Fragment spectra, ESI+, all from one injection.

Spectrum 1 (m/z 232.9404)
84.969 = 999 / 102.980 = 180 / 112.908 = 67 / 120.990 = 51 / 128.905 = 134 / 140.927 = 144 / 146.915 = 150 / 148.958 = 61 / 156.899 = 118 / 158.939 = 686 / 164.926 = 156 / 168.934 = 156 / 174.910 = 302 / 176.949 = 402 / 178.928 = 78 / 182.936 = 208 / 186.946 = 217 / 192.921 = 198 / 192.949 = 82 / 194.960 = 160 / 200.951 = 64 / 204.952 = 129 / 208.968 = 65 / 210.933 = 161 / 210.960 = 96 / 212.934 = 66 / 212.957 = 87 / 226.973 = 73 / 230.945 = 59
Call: Likely inorganic or metal-containing ion. (p = 0.80). It comes off at 751 s.

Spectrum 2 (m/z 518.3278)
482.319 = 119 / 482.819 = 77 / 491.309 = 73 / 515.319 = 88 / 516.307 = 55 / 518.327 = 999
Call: Best ion formula, uncertain: C26H49NO7P+. A better scan would help confirm this. It comes off at 423 s.

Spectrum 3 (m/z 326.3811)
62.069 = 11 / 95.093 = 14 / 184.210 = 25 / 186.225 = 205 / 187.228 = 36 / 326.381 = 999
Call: Best ion formula, uncertain: C22H48N+. A better scan would help confirm this. It comes off at 442 s.

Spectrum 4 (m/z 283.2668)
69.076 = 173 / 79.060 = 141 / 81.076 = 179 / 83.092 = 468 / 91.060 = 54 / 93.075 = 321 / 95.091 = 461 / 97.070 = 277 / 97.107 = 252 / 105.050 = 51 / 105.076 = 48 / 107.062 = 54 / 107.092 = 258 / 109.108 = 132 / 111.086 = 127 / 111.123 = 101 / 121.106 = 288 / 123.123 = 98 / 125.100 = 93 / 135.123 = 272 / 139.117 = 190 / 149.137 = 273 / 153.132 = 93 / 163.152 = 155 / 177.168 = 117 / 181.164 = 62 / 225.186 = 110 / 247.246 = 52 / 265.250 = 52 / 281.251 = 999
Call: Best ion formula, uncertain: C18H35O2+. Some main peaks are unassigned, so the spectrum may be mixed. It comes off at 434 s.

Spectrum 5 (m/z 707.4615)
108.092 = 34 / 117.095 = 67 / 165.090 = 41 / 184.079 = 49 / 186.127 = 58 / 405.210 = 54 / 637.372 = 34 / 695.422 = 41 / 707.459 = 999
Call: Best ion formula, uncertain: C34H68NaO13+. A better scan would help confirm this. It comes off at 493 s.

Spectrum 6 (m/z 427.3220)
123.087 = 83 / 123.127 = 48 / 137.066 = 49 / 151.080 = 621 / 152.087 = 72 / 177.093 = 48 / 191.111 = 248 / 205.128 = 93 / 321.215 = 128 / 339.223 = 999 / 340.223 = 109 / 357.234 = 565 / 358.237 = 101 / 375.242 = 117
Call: Best ion formula, uncertain: C28H43O3+. Some main peaks are unassigned, so the spectrum may be mixed. It comes off at 435 s.

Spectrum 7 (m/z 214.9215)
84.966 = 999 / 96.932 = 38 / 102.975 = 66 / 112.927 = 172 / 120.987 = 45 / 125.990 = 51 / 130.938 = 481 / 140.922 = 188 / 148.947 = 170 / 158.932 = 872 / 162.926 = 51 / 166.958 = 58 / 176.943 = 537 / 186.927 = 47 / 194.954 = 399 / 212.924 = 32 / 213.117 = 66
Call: Likely inorganic or metal-containing ion. (p = 0.80). It comes off at 750 s.

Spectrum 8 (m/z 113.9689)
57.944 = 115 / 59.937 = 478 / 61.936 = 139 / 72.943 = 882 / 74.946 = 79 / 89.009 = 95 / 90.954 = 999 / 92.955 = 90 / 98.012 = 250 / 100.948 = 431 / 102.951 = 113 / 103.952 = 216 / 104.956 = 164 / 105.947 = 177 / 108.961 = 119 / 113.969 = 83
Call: Likely inorganic or metal-containing ion. (p = 0.80). It comes off at 746 s.

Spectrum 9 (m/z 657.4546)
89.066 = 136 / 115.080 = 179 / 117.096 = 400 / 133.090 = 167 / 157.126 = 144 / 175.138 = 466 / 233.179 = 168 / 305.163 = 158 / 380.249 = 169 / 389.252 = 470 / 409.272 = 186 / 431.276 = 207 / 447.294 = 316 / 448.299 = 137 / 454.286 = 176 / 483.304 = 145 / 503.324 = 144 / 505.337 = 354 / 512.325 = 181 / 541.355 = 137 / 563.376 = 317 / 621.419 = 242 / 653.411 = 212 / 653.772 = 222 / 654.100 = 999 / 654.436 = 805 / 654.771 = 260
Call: Best ion formula, uncertain: C34H66NaO10+. The call may need more than this one scan. Some main peaks are unassigned, so the spectrum may be mixed. It comes off at 564 s.

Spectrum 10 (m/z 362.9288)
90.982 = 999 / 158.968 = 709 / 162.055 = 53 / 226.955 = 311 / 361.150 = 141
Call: Likely inorganic or metal-containing ion. (p = 0.80). It comes off at 714 s.

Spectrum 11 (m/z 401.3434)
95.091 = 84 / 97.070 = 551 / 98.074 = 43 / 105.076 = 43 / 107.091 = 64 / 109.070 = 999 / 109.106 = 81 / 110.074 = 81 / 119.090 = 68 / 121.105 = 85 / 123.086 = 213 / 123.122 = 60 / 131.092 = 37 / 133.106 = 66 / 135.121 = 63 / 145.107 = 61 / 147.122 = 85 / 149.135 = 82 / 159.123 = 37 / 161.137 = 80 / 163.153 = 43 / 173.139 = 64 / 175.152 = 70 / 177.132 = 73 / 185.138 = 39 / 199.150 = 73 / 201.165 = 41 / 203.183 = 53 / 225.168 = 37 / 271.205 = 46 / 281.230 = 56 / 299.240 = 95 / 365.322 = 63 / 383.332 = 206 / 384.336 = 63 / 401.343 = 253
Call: Ion C27H45O2+, likely [M+H]+ of C27H44O2; structure open. Some main peaks are unassigned, so the spectrum may be mixed. It comes off at 498 s.

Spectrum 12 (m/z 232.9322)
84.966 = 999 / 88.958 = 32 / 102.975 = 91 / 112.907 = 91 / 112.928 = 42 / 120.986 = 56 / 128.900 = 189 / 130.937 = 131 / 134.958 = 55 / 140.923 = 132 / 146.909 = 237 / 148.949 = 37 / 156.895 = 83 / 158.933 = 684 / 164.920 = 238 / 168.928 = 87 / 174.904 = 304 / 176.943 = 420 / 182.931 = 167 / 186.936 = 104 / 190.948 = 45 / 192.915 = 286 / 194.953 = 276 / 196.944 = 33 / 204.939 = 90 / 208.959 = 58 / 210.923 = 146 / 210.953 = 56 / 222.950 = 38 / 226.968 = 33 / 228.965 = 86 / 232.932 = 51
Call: Likely inorganic or metal-containing ion. (p = 0.80). It comes off at 749 s.

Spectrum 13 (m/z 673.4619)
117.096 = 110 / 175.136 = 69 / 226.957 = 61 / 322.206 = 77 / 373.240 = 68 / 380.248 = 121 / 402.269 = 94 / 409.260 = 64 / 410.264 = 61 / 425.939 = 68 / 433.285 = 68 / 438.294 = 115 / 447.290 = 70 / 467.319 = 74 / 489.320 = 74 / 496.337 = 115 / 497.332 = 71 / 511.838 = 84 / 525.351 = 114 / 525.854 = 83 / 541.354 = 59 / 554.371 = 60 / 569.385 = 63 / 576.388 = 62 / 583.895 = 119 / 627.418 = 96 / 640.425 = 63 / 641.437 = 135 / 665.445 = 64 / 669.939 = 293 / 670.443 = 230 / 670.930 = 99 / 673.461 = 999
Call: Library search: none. Formula: undetermined. Neutral losses: CH4O to 641.437, C2H6O to 627.418. It comes off at 722 s.

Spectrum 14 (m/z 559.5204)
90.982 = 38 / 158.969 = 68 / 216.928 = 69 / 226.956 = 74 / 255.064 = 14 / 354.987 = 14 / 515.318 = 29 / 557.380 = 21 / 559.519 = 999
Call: Likely inorganic or metal-containing ion. (p = 0.80). It comes off at 664 s.

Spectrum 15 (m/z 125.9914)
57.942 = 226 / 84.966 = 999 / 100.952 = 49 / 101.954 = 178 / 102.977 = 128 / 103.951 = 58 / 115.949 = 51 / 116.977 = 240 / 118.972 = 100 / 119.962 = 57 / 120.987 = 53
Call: Likely inorganic or metal-containing ion. (p = 0.80). It comes off at 746 s.

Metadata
Species: Mus musculus
Instrument: impact
Time: day 14 post-infection
Treatment: Trypanosoma cruzi infection (CL+Luc)
Method: LC-MS C18 positive ESI, maXis Impact
Latitude and longitude as deposited: 32.84 N, 117.26 W
Health: Chagas disease (infected)
Material: feces
Extract: 50% methanol
Infection phase: post
MassIVE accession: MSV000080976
